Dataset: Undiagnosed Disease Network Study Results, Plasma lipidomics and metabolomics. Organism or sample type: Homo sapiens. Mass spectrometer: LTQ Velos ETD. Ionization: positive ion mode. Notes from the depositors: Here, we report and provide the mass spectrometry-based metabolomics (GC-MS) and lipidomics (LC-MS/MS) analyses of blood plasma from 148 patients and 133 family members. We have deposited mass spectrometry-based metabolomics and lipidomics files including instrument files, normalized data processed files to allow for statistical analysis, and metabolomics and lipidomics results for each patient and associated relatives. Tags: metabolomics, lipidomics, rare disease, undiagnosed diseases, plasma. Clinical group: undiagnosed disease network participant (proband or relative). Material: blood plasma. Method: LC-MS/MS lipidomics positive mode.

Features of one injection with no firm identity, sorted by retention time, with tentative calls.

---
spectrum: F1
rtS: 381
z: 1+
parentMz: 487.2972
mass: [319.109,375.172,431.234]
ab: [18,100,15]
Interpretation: [M+H]+ of C29H43O4P; best candidate, uncertain: CC(C)(C)c1cc2c(c(C(C)(C)C)c1)OP(=O)(O)Oc1c(cc(C(C)(C)C)cc1C(C)(C)C)C2. Likely class: Organic phosphoric acids and derivatives. Estimated probability 0.53.
Structure candidates for C29H43O4P [M+H]+, most likely first: 0.53 CC(C)(C)c1cc2c(c(C(C)(C)C)c1)OP(=O)(O)Oc1c(cc(C(C)(C)C)cc1C(C)(C)C)C2 | 0.04 CC(C)(C)c1ccc2c(C(C)(C)C)c1Cc1c(C(C)(C)C)ccc(c1C(C)(C)C)OP(=O)(O)O2 | 0.04 COP1(=O)Oc2c(cc(C(C)(C)C)cc2C(C)(C)C)-c2cc(C(C)(C)C)cc(C(C)(C)C)c2O1 | 0.04 CC(C)(C)c1cc2c(c(C(C)(C)C)c1)Cc1c(cc(C(C)(C)C)cc1C(C)(C)C)OP(=O)(O)O2 | 0.35 other
Peak assignments: m/z 319.109 C17H20O4P+ | m/z 375.172 C21H28O4P+ | m/z 431.234 C25H36O4P+ loss of C4H8

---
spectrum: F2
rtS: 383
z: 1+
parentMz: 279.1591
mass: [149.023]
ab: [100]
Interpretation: Likely formula C16H22O4 ([M+H]+, ion C16H23O4+). Likely class: Benzene and substituted derivatives. Estimated probability 0.77.
Structure candidates for C16H22O4 [M+H]+, most likely first: 0.27 Dibutyl phthalate, CCCCOC(=O)c1ccccc1C(=O)OCCCC | 0.06 Diisobutyl phthalate, CC(C)COC(=O)c1ccccc1C(=O)OCC(C)C | 0.05 Octyl hydrogen phthalate, CCCCCCCCOC(=O)c1ccccc1C(=O)O | 0.62 other
Peak assignments: m/z 149.023 C8H5O3+

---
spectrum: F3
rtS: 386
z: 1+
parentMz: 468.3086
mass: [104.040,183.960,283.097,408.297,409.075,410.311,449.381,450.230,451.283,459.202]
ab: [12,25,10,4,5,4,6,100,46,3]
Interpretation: Ion formula probably C22H47NO7P+. This scan alone may not settle the call. Some main peaks are unassigned, so the spectrum may be mixed.

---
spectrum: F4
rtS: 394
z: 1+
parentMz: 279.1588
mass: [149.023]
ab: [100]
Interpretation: Likely formula C16H22O4 ([M+H]+, ion C16H23O4+). Likely class: Benzene and substituted derivatives. This scan alone may not settle the call. Estimated probability 0.72.
Structure candidates for C16H22O4 [M+H]+, most likely first: 0.25 Dibutyl phthalate, CCCCOC(=O)c1ccccc1C(=O)OCCCC | 0.06 Diisobutyl phthalate, CC(C)COC(=O)c1ccccc1C(=O)OCC(C)C | 0.04 Octyl hydrogen phthalate, CCCCCCCCOC(=O)c1ccccc1C(=O)O | 0.65 other
Peak assignments: m/z 149.023 C8H5O3+

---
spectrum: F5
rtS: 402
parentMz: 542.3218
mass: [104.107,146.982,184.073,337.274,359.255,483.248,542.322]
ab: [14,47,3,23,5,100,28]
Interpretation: Likely formula C26H50NO7P ([M+Na]+, ion C26H50NNaO7P+). Likely class: Glycerophospholipids. Estimated probability 0.96.
Peak assignments: m/z 104.107 C5H14NO+ | m/z 146.982 C2H5NaO4P+ | m/z 337.274 C21H37O3+ | m/z 359.255 C21H36NaO3+ | m/z 483.248 C23H41NaO7P+ loss of C3H9N | m/z 542.322 C26H50NNaO7P+ precursor

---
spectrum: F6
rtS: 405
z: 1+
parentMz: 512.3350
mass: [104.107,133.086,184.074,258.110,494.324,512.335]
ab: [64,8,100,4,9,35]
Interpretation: A weak lead: LPC 16:0;O, C24H50NO8P, [M+H]+. Estimated probability 0.99.
Peak assignments: m/z 104.107 C5H14NO+ | m/z 133.086 C6H13O3+ | m/z 184.074 C5H15NO4P+ | m/z 494.324 C24H49NO7P+ loss of H2O | m/z 512.335 C24H51NO8P+ precursor

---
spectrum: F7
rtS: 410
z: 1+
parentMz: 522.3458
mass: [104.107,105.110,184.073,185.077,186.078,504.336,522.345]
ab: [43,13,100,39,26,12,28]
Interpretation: Probably LPC 18:2, C26H50NO7P, as [M+H]+. The selected precursor is its M+2 isotope peak. Estimated probability 0.77.

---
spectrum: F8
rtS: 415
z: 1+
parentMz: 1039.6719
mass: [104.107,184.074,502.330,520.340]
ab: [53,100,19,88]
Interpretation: Ion formula probably C52H101N2O14P2+. Likely class: Glycerophospholipids. Estimated probability 0.84.
Peak assignments: m/z 104.107 C5H14NO+ | m/z 184.074 C5H15NO4P+

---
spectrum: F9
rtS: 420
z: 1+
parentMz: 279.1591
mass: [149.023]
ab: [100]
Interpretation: Tentatively Dibutyl phthalate, CCCCOC(=O)c1ccccc1C(=O)OCCCC or a related isomer (C16H22O4, [M+H]+). Likely class: Benzene and substituted derivatives. Estimated probability 0.52.
Structure candidates for C16H22O4 [M+H]+, most likely first: 0.52 Dibutyl phthalate, CCCCOC(=O)c1ccccc1C(=O)OCCCC | 0.07 Diisobutyl phthalate, CC(C)COC(=O)c1ccccc1C(=O)OCC(C)C | 0.05 MEHP, CCCCC(CC)COC(=O)c1ccccc1C(=O)O | 0.36 other
Peak assignments: m/z 149.023 C8H5O3+

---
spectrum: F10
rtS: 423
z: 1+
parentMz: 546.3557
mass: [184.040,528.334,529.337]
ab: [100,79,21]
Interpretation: The ion is C28H53NO7P+. This scan alone may not settle the call.

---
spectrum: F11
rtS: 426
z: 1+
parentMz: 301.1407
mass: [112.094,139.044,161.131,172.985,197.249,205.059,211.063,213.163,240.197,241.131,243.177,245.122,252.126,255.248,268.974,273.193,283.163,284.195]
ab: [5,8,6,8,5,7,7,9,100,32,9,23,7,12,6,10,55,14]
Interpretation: The ion is C16H22NaO4+. Another ion of the same compound would help confirm this. Some main peaks are unassigned, so the spectrum may be mixed.

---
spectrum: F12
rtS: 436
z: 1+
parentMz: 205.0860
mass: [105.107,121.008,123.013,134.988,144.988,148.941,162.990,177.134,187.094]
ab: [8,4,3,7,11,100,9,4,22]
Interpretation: The ion is C12H13O3+. This scan alone may not settle the call. Some main peaks are unassigned, so the spectrum may be mixed.

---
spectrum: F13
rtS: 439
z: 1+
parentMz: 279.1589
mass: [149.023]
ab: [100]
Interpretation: Tentatively Dibutyl phthalate, CCCCOC(=O)c1ccccc1C(=O)OCCCC or a related isomer (C16H22O4, [M+H]+). Likely class: Benzene and substituted derivatives. Estimated probability 0.52.
Structure candidates for C16H22O4 [M+H]+, most likely first: 0.52 Dibutyl phthalate, CCCCOC(=O)c1ccccc1C(=O)OCCCC | 0.07 Diisobutyl phthalate, CC(C)COC(=O)c1ccccc1C(=O)OCC(C)C | 0.05 MEHP, CCCCC(CC)COC(=O)c1ccccc1C(=O)O | 0.36 other
Peak assignments: m/z 149.023 C8H5O3+

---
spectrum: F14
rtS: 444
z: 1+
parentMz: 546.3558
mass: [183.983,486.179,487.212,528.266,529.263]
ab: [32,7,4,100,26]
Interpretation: The ion is C28H53NO7P+. This scan alone may not settle the call. Some main peaks are unassigned, so the spectrum may be mixed.

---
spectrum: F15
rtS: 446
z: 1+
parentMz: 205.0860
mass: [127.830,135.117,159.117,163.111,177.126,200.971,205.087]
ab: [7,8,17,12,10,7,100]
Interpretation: Ion formula probably C12H13O3+. This scan alone may not settle the call.

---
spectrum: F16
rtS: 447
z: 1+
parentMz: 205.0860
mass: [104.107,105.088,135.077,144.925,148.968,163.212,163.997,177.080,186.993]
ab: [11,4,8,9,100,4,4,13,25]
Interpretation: Ion formula probably C12H13O3+. This scan alone may not settle the call. Some main peaks are unassigned, so the spectrum may be mixed.

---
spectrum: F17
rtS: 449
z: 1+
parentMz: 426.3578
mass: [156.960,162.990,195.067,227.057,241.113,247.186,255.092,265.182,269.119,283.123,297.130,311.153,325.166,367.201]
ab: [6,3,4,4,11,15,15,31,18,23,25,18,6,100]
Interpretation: The ion is C25H48NO4+. This scan alone may not settle the call. Some main peaks are unassigned, so the spectrum may be mixed.

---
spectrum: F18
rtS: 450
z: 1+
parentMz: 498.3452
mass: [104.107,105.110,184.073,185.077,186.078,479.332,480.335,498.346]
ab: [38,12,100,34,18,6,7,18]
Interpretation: Ion formula probably C24H51NO7P+. Likely class: Glycerophospholipids. The selected precursor is its M+2 isotope peak. Estimated probability 0.88.

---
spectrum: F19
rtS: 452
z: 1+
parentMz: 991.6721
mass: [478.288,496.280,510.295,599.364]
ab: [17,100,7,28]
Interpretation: The ion is C48H101N2O14P2+. This scan alone may not settle the call. Estimated probability 0.96.
Peak assignments: m/z 496.280 C19H48NO9P2+ | m/z 510.295 C20H50NO9P2+

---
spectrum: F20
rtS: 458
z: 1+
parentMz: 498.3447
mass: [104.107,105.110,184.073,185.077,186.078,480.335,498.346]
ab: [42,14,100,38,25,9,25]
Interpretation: Ion formula probably C24H51NO7P+. The selected precursor is its M+2 isotope peak. Estimated probability 0.57.

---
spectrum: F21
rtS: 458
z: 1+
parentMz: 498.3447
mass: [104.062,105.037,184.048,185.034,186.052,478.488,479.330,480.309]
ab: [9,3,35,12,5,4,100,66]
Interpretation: Ion formula probably C27H48NO7+. This scan alone may not settle the call. Some main peaks are unassigned, so the spectrum may be mixed.

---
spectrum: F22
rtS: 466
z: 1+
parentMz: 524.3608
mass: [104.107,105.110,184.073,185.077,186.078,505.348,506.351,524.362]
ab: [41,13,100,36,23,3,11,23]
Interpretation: The ion is C26H53NO7P+. Likely class: Glycerophospholipids. The selected precursor is its M+2 isotope peak. Estimated probability 0.92.

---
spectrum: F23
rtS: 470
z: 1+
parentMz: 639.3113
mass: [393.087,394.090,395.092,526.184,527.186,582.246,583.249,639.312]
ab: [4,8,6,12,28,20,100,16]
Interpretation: Precursor loses C4H8 to 583.249. Candidate ion formulas, none certain: C31H47N2O12+, score 0.14. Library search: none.

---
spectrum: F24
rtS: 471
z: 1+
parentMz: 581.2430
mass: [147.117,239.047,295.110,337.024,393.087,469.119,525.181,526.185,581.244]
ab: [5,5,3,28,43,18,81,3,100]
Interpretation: Precursor loses C4H8 to 525.181. Small ions: 147.117 C11H15+. Formula: undetermined. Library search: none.

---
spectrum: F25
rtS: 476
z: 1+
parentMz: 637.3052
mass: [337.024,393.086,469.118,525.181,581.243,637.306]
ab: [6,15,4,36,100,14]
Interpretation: Ion formula probably C33H51O8P2+. Another ion of the same compound would help confirm this. Estimated probability 0.73.
Peak assignments: m/z 337.024 C11H15O8P2+ | m/z 393.086 C15H23O8P2+ | m/z 469.118 C21H27O8P2+ | m/z 525.181 C25H35O8P2+ | m/z 581.243 C29H43O8P2+ loss of C4H8 | m/z 637.306 C33H51O8P2+ precursor
